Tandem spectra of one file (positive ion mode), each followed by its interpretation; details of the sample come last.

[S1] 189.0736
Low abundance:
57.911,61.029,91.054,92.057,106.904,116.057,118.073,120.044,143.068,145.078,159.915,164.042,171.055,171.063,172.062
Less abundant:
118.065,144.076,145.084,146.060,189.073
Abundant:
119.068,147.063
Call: Reads as siloxane background ion. It comes off at 1.5 min.

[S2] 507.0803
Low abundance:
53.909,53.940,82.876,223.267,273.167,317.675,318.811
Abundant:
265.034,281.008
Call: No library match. Formula candidates: C26H16N2NaO8+ 0.26; C23H20KN2O9+ 0.17. It comes off at 1.8 min.

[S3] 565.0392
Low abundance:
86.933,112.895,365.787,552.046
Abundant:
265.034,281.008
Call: Best ion formula, uncertain: C29H18NaO7S2+. It comes off at 1.8 min.
Peak assignments: 86.933 NaS2+

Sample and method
Acquired on: Thermo Fusion
Run type: standard
Material: metabolite standards
Method: positive ion mode
Dataset: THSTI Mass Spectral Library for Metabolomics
